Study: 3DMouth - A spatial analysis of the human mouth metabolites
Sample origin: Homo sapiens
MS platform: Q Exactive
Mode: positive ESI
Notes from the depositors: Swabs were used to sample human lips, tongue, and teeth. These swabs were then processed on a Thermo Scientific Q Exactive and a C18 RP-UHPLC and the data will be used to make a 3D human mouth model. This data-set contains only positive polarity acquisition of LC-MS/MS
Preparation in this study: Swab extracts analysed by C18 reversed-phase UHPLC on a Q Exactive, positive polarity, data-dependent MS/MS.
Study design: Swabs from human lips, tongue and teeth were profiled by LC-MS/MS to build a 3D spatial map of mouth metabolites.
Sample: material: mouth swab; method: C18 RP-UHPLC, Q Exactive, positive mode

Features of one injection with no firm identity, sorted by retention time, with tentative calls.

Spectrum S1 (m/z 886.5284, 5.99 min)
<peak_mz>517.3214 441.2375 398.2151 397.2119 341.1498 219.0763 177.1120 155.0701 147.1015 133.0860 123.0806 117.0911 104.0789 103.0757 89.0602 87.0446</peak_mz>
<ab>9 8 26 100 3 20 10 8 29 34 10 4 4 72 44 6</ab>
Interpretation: Tentative composition C44H76N3O15+. (p = 0.52).
Peaks:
- 397.2119 C23H29N2O4+
- 219.0763 C11H11N2O3+
- 177.1120 C8H17O4+
- 147.1015 C7H15O3+
- 133.0860 C6H13O3+
- 123.0806 C8H11O+
- 103.0757 C5H11O2+
- 89.0602 C4H9O2+
- 87.0446 C4H7O2+

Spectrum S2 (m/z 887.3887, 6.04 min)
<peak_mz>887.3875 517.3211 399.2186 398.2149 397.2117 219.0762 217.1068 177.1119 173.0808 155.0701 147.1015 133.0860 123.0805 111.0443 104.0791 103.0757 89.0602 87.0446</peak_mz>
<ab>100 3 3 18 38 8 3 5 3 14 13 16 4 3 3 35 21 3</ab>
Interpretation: Likely formula C40H64O20 ([M+Na]+, ion C40H64NaO20+). Another ion of the same compound would help confirm this. (p = 0.85).
Peaks:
- 887.3875 C40H64NaO20+ precursor
- 177.1119 C8H17O4+
- 173.0808 C8H13O4+
- 147.1015 C7H15O3+
- 133.0860 C6H13O3+
- 123.0805 C8H11O+
- 111.0443 C6H7O2+
- 103.0757 C5H11O2+
- 89.0602 C4H9O2+
- 87.0446 C4H7O2+

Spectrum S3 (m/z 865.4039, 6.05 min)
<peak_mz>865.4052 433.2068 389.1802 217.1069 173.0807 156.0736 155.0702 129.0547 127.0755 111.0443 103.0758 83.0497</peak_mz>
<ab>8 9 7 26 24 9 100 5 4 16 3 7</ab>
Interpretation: Tentative composition C40H65O20+. (p = 0.81).
Peaks:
- 865.4052 C40H65O20+ precursor
- 433.2068 C20H33O10+
- 389.1802 C18H29O9+
- 217.1069 C10H17O5+
- 173.0807 C8H13O4+
- 129.0547 C6H9O3+
- 127.0755 C7H11O2+
- 111.0443 C6H7O2+
- 83.0497 C5H7O+

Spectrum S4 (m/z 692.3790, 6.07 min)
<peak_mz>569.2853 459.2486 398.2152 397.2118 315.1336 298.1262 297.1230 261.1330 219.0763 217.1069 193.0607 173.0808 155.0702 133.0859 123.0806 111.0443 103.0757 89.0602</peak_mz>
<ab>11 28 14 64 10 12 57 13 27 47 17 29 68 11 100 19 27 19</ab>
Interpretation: Low-mass fragments fit 89.0602 C4H9O2+. Possible markers: 89.0602 (polyethylene glycol unit).

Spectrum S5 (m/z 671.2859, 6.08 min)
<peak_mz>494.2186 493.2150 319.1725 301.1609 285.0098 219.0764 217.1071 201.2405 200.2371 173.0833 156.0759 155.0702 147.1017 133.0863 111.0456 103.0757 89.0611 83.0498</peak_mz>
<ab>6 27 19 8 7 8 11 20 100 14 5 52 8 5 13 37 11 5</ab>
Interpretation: Likely formula C30H48O15 ([M+Na]+, ion C30H48NaO15+). Another ion of the same compound would help confirm this. (p = 0.82).
Peaks:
- 493.2150 C18H37O15+ (loss of C12H11Na)
- 285.0098 C7H9O12+
- 217.1071 C10H17O5+
- 147.1017 C7H15O3+
- 133.0863 C6H13O3+
- 103.0757 C5H11O2+
- 89.0611 C4H9O2+
- 83.0498 C5H7O+

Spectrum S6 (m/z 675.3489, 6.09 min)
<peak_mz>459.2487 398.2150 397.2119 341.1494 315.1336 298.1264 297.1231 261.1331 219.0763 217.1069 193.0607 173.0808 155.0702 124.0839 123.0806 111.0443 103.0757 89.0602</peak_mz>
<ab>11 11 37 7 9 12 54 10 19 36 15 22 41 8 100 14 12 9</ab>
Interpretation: Low-mass fragments fit 89.0602 C4H9O2+.

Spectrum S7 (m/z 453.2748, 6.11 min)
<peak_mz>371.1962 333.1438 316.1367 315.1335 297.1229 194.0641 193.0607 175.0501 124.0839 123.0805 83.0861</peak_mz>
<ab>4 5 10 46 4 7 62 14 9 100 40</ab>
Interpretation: Tentative composition C27H37N2O4+. (p = 0.52).
Peaks:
- 371.1962 C21H27N2O4+ (loss of C6H10)
- 315.1335 C17H19N2O4+ (loss of C10H18)
- 193.0607 C9H9N2O3+
- 175.0501 C9H7N2O2+
- 123.0805 C8H11O+
- 83.0861 C6H11+

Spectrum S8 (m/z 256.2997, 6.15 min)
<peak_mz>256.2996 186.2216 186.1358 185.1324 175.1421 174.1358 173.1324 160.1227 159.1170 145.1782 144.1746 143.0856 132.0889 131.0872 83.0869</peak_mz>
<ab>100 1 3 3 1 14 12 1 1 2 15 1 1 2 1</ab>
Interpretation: The ion is C17H38N+.

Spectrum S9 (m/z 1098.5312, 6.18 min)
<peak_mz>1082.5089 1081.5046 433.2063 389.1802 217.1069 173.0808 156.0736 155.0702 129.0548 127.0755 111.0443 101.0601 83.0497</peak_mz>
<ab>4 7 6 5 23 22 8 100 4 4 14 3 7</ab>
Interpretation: Likely formula C50H80O25 ([M+NH4]+, ion C50H84NO25+). (p = 0.75).
Peaks:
- 1082.5089 C49H80NO25+ (loss of CH4)
- 1081.5046 C50H81O25+ (loss of NH3)
- 433.2063 C20H33O10+
- 389.1802 C18H29O9+
- 217.1069 C10H17O5+
- 173.0808 C8H13O4+
- 129.0548 C6H9O3+
- 127.0755 C7H11O2+
- 111.0443 C6H7O2+
- 83.0497 C5H7O+

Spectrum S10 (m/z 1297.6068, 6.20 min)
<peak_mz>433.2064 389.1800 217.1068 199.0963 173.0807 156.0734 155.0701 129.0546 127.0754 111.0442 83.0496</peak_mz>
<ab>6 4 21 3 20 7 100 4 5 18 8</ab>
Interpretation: Tentative composition C60H97O30+. (p = 0.66).
Peaks:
- 433.2064 C20H33O10+
- 389.1800 C18H29O9+
- 217.1068 C10H17O5+
- 173.0807 C8H13O4+
- 127.0754 C7H11O2+
- 111.0442 C6H7O2+
- 83.0496 C5H7O+

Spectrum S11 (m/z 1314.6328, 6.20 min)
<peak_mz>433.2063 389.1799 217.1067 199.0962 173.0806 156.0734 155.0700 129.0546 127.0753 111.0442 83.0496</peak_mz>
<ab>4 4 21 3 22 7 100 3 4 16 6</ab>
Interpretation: Likely formula C30H48O15 ([2M+NH4]+, ion C60H100NO30+). Class: Carboxylic acids and derivatives. Another ion of the same compound would help confirm this. (p = 0.89).
Peaks:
- 433.2063 C20H33O10+
- 217.1067 C10H17O5+
- 173.0806 C8H13O4+
- 127.0753 C7H11O2+
- 111.0442 C6H7O2+
- 83.0496 C5H7O+

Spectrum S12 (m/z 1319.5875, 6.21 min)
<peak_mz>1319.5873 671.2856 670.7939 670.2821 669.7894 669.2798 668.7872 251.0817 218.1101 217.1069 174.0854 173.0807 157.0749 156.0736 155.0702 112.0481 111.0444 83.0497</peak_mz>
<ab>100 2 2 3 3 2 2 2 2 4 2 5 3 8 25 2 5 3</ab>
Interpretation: Likely formula C30H48O15 ([2M+Na]+, ion C60H96NaO30+). Class: Carboxylic acids and derivatives. Another ion of the same compound would help confirm this. (p = 0.87).
Peaks:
- 1319.5873 C60H96NaO30+ precursor
- 173.0807 C8H13O4+
- 111.0444 C6H7O2+
- 83.0497 C5H7O+

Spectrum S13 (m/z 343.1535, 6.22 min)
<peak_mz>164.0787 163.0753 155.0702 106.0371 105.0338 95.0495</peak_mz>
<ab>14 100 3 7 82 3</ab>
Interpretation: Tentatively Di(propylene glycol) dibenzoate, CC(COCC(C)OC(=O)c1ccccc1)OC(=O)c1ccccc1 (C20H22O5, [M+H]+). Class: Benzene and substituted derivatives. (p = 0.61).
Peaks:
- 163.0753 C10H11O2+ (loss of C10H12O3)
- 105.0338 C7H5O+
Candidates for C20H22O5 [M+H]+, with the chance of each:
- Di(propylene glycol) dibenzoate, CC(COCC(C)OC(=O)c1ccccc1)OC(=O)c1ccccc1 (61%)
- 2-(2-benzoyloxypropoxy)propyl benzoate, CC(COC(=O)c1ccccc1)OCC(C)OC(=O)c1ccccc1 (11%)
- 3-(3-benzoyloxypropoxy)propyl benzoate, O=C(OCCCOCCCOC(=O)c1ccccc1)c1ccccc1 (10%)
- 2-(1-benzoyloxypropan-2-yloxy)propyl benzoate, CC(COC(=O)c1ccccc1)OC(C)COC(=O)c1ccccc1 (9%)
- something else (9%)

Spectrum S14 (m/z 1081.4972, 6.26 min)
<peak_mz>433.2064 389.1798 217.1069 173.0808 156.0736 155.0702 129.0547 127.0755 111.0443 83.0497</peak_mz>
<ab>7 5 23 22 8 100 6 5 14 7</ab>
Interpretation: Tentative composition C50H81O25+. (p = 0.56).
Peaks:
- 433.2064 C20H33O10+
- 389.1798 C18H29O9+
- 217.1069 C10H17O5+
- 173.0808 C8H13O4+
- 129.0547 C6H9O3+
- 127.0755 C7H11O2+
- 111.0443 C6H7O2+
- 83.0497 C5H7O+

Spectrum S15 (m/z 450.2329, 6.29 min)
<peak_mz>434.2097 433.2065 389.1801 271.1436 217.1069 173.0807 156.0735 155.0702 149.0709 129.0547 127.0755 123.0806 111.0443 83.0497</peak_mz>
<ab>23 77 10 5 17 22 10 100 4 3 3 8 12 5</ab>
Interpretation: [M+NH4]+ of C20H32O10, probably 1,4,7,14,17,20-hexaoxacyclohexacosane-8,13,21,26-tetrone, O=C1CCCCC(=O)OCCOCCOC(=O)CCCCC(=O)OCCOCCO1. (p = 0.74).
Peaks:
- 433.2065 C20H33O10+ (loss of NH3)
- 389.1801 C18H29O9+ (loss of C2H7NO)
- 217.1069 C10H17O5+
- 173.0807 C8H13O4+
- 123.0806 C8H11O+
- 111.0443 C6H7O2+
- 83.0497 C5H7O+
Candidates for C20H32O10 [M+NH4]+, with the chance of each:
- 1,4,7,14,17,20-hexaoxacyclohexacosane-8,13,21,26-tetrone, O=C1CCCCC(=O)OCCOCCOC(=O)CCCCC(=O)OCCOCCO1 (74%)
- something else (26%)

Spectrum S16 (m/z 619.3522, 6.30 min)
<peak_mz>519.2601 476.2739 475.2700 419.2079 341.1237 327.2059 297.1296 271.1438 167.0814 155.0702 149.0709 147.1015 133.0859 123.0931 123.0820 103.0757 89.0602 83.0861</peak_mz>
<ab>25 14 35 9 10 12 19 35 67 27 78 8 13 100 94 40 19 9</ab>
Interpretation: Low-mass fragments fit 123.0931 C7H11N2+, 123.0820 C8H11O+, 89.0602 C4H9O2+, 83.0861 C6H11+. Possible markers: 89.0602 (polyethylene glycol unit).

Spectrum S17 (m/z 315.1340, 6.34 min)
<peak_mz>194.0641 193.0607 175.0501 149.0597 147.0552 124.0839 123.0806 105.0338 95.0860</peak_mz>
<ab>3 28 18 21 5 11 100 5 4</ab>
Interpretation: Tentative composition C17H19N2O4+. (p = 0.69).
Peaks:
- 193.0607 C9H9N2O3+ (loss of C8H10O)
- 175.0501 C9H7N2O2+ (loss of C8H12O2)
- 149.0597 C9H9O2+ (loss of C8H10N2O2)
- 147.0552 C8H7N2O+ (loss of C9H12O3)
- 123.0806 C8H11O+ (loss of C9H8N2O3)
- 105.0338 C7H5O+
- 95.0860 C7H11+

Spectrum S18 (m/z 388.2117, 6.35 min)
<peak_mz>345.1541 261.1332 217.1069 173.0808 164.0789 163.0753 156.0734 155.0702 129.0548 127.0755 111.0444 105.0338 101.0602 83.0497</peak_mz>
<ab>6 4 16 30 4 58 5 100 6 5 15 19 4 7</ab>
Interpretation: Tentative composition C22H30NO5+. (p = 0.75).
Peaks:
- 217.1069 C10H17O5+ (loss of C12H13N)
- 173.0808 C8H13O4+
- 163.0753 C10H11O2+
- 129.0548 C6H9O3+
- 127.0755 C7H11O2+
- 111.0444 C6H7O2+
- 105.0338 C7H5O+
- 83.0497 C5H7O+

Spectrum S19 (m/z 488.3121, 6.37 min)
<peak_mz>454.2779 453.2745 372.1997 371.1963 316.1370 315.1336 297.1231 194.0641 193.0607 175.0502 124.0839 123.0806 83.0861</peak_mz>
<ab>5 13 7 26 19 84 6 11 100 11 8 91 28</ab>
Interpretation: Likely formula C27H38N2O5 ([M+NH4]+, ion C27H42N3O5+). (p = 0.89).
Peaks:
- 453.2745 C27H37N2O4+ (loss of H2O + NH3)
- 371.1963 C21H27N2O4+ (loss of C6H15NO)
- 315.1336 C17H19N2O4+ (loss of C10H23NO)
- 193.0607 C9H9N2O3+
- 175.0502 C9H7N2O2+
- 123.0806 C8H11O+
- 83.0861 C6H11+

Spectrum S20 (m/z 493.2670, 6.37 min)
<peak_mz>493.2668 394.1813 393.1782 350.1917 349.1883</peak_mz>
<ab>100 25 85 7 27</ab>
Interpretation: Likely formula C27H38N2O5 ([M+Na]+, ion C27H38N2NaO5+). Another ion of the same compound would help confirm this. (p = 0.83).
Peaks:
- 493.2668 C27H38N2NaO5+ precursor
- 393.1782 C21H26N2NaO4+ (loss of C6H12O)
- 349.1883 C20H26N2NaO2+ (loss of C7H12O3)

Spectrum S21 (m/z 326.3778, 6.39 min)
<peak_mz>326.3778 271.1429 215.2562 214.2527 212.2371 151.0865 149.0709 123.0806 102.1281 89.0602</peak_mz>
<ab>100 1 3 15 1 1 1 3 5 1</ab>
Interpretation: Tentative composition C22H48N+. (p = 0.77).
Peaks:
- 326.3778 C22H48N+ precursor
- 214.2527 C14H32N+ (loss of C8H16)
- 212.2371 C14H30N+ (loss of C8H18)
- 102.1281 C6H16N+

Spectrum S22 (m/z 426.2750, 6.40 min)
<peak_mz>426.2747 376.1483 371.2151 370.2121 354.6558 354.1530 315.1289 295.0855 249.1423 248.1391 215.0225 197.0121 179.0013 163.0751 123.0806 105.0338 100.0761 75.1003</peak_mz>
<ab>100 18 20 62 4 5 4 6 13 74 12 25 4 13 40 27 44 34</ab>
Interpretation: Tentative composition C25H36N3O3+. (p = 0.88).
Peaks:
- 426.2747 C25H36N3O3+ precursor
- 370.2121 C21H28N3O3+ (loss of C4H8)
- 248.1391 C13H18N3O2+ (loss of C12H18O)
- 163.0751 C10H11O2+
- 123.0806 C8H11O+
- 105.0338 C7H5O+
- 100.0761 C5H10NO+

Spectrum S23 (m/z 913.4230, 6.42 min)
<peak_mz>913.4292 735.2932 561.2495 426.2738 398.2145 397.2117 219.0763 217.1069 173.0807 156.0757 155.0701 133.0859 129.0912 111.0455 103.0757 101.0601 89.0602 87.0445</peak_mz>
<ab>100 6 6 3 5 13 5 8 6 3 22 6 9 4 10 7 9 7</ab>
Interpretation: Low-mass fragments fit 111.0455 C6H7O2+, 89.0602 C4H9O2+, 87.0445 C4H7O2+. Possible markers: 89.0602 (polyethylene glycol unit).

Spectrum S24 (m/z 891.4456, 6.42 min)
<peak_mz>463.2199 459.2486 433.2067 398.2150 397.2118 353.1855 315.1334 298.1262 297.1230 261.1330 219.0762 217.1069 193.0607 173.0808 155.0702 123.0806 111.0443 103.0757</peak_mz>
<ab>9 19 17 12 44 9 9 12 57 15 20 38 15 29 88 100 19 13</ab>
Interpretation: Not annotated.

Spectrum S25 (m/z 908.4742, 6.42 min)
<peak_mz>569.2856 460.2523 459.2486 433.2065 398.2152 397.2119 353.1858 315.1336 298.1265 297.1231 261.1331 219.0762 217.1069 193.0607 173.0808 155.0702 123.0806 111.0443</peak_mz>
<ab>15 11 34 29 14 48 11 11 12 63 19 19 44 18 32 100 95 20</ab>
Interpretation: Not annotated.
